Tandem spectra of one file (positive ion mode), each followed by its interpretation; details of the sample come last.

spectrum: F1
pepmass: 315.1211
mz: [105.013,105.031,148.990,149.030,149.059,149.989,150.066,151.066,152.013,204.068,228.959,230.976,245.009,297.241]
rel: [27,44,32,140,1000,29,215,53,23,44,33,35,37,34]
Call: Likely Diethylene glycol dibenzoate, O=C(OCCOCCOC(=O)c1ccccc1)c1ccccc1 (C18H18O5, [M+H]+). This scan alone may not settle the call. Confidence 0.87. Retention 0.8 min.
Possible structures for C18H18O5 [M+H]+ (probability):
  Diethylene glycol dibenzoate, O=C(OCCOCCOC(=O)c1ccccc1)c1ccccc1 0.87
  none of these 0.13
Peaks:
  149.059 C9H9O2+ (*CCOC(=O)c1ccccc1)

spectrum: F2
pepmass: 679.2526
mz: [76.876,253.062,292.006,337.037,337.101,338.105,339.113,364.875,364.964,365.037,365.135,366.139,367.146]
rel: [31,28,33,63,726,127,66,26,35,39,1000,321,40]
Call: Candidate ion formulas, none certain: C28H43N2O17+ (score 0.08, explains 89%). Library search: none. Retention 0.8 min.

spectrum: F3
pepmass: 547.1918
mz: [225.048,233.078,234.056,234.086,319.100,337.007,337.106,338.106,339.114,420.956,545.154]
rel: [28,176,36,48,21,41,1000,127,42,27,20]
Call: Candidate ion formulas, none certain: C26H31N2O11+ (score 0.15, explains 83%). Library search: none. Retention 0.9 min.

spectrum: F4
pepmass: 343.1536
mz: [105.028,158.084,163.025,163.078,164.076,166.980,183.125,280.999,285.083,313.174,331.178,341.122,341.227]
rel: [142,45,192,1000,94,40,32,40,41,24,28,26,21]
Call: Ion formula C20H23O5+; adduct and structure open. This scan alone may not settle the call. Much of the strong signal is not assigned to this ion. Retention 0.9 min.

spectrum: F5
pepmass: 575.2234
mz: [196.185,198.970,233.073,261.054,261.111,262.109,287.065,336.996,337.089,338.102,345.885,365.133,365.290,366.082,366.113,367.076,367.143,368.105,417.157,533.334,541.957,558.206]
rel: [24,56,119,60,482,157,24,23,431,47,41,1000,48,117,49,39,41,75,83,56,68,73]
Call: C31H36NaO9+; most likely C31H36O9 as [M+Na]+. No structure assigned. This scan alone may not settle the call. Confidence 0.74. Retention 0.9 min.
Peaks:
  365.133 C20H22NaO5+

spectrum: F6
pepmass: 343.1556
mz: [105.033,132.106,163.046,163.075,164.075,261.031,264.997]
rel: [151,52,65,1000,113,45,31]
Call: [M+H]+ of C20H22O5; best candidate, uncertain: Di(propylene glycol) dibenzoate, CC(COCC(C)OC(=O)c1ccccc1)OC(=O)c1ccccc1. Confidence 0.61. Retention 0.9 min.
Possible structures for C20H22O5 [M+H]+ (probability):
  Di(propylene glycol) dibenzoate, CC(COCC(C)OC(=O)c1ccccc1)OC(=O)c1ccccc1 0.61
  2-(2-benzoyloxypropoxy)propyl benzoate, CC(COC(=O)c1ccccc1)OCC(C)OC(=O)c1ccccc1 0.11
  3-(3-benzoyloxypropoxy)propyl benzoate, O=C(OCCCOCCCOC(=O)c1ccccc1)c1ccccc1 0.10
  2-(1-benzoyloxypropan-2-yloxy)propyl benzoate, CC(COC(=O)c1ccccc1)OC(C)COC(=O)c1ccccc1 0.09
  none of these 0.09
Peaks:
  163.075 C10H11O2+
  105.033 C7H5O+

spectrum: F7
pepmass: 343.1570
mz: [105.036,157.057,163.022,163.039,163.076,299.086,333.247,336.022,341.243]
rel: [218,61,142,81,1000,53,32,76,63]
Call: [M+H]+ of C20H22O5; best candidate, uncertain: Di(propylene glycol) dibenzoate, CC(COCC(C)OC(=O)c1ccccc1)OC(=O)c1ccccc1. This scan alone may not settle the call. Confidence 0.50. Retention 0.9 min.
Possible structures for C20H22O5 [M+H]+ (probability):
  Di(propylene glycol) dibenzoate, CC(COCC(C)OC(=O)c1ccccc1)OC(=O)c1ccccc1 0.50
  2-(2-benzoyloxypropoxy)propyl benzoate, CC(COC(=O)c1ccccc1)OCC(C)OC(=O)c1ccccc1 0.08
  3-(3-benzoyloxypropoxy)propyl benzoate, O=C(OCCCOCCCOC(=O)c1ccccc1)c1ccccc1 0.05
  none of these 0.37
Peaks:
  163.076 C10H11O2+
  163.039 C9H7O3+

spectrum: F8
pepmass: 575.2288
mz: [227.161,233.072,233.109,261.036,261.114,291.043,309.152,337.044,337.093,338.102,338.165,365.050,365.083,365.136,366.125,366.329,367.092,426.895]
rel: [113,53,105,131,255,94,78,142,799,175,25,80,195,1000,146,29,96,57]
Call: C31H36NaO9+; most likely C31H36O9 as [M+Na]+. No structure assigned. This scan alone may not settle the call. Confidence 0.71. Retention 0.9 min.
Peaks:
  367.092 C22H16NaO4+
  261.114 C15H17O4+
  227.161 C11H24NaO3+

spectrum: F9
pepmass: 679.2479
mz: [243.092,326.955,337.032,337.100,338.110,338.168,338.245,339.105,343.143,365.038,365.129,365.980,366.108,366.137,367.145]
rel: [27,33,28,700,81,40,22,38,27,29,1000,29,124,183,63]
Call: Tentative composition C35H35N8O5S+. This scan alone may not settle the call. Confidence 0.62. Retention 1.6 min.
Possible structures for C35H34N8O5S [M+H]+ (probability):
  [C-]#[N+]C(=Cc1cc2c(s1)-c1ccc(N(C)CCOC(=O)NCc3ccc(COc4nc(N)nc5nc[nH]c45)cc3)cc1C2(C)C)C(=O)OC 0.19
  COC(=O)C(C#N)=Cc1cc2c(s1)-c1ccc(N(C)CCOC(=O)NCc3ccc(COc4nc(N)nc5nc[nH]c45)cc3)cc1C2(C)C 0.06
  none of these 0.75

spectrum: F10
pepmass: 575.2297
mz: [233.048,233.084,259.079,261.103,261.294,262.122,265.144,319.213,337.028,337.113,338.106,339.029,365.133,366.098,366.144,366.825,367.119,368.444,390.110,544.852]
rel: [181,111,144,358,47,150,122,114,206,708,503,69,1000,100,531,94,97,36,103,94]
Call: Tentative composition C31H36NaO9+. This scan alone may not settle the call. Confidence 0.61. Retention 1.7 min.
Peaks:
  365.133 C20H22NaO5+
  265.144 C15H21O4+
  233.084 C13H13O4+

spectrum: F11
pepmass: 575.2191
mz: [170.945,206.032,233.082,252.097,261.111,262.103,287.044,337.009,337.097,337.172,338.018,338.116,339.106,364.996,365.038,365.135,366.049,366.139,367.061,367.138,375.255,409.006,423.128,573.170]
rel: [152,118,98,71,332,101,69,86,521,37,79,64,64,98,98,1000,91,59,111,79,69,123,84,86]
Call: Tentative composition C31H36NaO9+. This scan alone may not settle the call. Confidence 0.70. Retention 2.0 min.
Peaks:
  233.082 C13H13O4+

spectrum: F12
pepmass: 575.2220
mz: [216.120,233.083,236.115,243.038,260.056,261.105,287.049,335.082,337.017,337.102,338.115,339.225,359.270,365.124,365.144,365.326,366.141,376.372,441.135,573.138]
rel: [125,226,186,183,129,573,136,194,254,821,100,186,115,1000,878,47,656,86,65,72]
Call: C31H36NaO9+; most likely C31H36O9 as [M+Na]+. No structure assigned. This scan alone may not settle the call. Confidence 0.74. Retention 2.1 min.
Peaks:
  441.135 C25H22NaO6+
  337.102 C18H18NaO5+
  233.083 C13H13O4+

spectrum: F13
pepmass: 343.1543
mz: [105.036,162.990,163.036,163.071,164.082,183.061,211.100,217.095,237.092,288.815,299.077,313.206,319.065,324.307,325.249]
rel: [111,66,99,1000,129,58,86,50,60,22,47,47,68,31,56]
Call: Ion formula C20H23O5+; adduct and structure open. This scan alone may not settle the call. Much of the strong signal is not assigned to this ion. Retention 2.1 min.

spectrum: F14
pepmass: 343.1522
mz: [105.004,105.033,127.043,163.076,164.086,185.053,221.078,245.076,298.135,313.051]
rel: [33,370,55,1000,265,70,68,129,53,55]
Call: [M+H]+ of C20H22O5; best candidate, uncertain: Di(propylene glycol) dibenzoate, CC(COCC(C)OC(=O)c1ccccc1)OC(=O)c1ccccc1. This scan alone may not settle the call. Confidence 0.59. Retention 2.1 min.
Possible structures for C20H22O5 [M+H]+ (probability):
  Di(propylene glycol) dibenzoate, CC(COCC(C)OC(=O)c1ccccc1)OC(=O)c1ccccc1 0.59
  2-(2-benzoyloxypropoxy)propyl benzoate, CC(COC(=O)c1ccccc1)OCC(C)OC(=O)c1ccccc1 0.07
  3-(3-benzoyloxypropoxy)propyl benzoate, O=C(OCCCOCCCOC(=O)c1ccccc1)c1ccccc1 0.06
  none of these 0.28
Peaks:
  163.076 C10H11O2+
  105.033 C7H5O+

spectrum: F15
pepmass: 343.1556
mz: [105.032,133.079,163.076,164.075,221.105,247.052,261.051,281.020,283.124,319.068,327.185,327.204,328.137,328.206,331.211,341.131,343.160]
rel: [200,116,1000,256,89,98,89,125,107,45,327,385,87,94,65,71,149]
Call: [M+H]+ of C20H22O5; best candidate, uncertain: Di(propylene glycol) dibenzoate, CC(COCC(C)OC(=O)c1ccccc1)OC(=O)c1ccccc1. Retention 2.2 min.

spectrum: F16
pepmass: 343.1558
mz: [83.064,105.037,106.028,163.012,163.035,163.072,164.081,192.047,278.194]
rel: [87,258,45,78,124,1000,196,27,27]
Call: Tentative composition C20H23O5+. This scan alone may not settle the call. Much of the strong signal is not assigned to this ion. Retention 2.4 min.

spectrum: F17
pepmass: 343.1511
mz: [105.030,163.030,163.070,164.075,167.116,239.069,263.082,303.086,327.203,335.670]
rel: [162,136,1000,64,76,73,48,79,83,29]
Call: Ion formula C20H23O5+; adduct and structure open. This scan alone may not settle the call. Much of the strong signal is not assigned to this ion. Retention 2.4 min.

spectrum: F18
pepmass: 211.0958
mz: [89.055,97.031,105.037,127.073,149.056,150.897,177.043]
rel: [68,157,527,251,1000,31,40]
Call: Ion formula C11H15O4+; adduct and structure open. This scan alone may not settle the call. Much of the strong signal is not assigned to this ion. Retention 2.5 min.

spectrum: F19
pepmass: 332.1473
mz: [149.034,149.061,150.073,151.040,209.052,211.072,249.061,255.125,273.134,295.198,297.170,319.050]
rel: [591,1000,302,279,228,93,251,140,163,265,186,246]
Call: Ion formula C18H22NO5+; adduct and structure open. This scan alone may not settle the call. Confidence 0.92. Retention 2.5 min.
Peaks:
  151.040 C8H7O3+
  149.061 C9H9O2+

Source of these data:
Source: Homo sapiens
Instrument: maXis
Preparation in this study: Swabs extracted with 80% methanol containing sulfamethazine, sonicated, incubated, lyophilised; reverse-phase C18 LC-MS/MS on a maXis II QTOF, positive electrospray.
This injection: material: skin swab; method: reverse phase C18, positive ESI, maXis II; clinical group: deceased; treatment: decomposition of donor body outdoors; extract: 80% methanol
Title: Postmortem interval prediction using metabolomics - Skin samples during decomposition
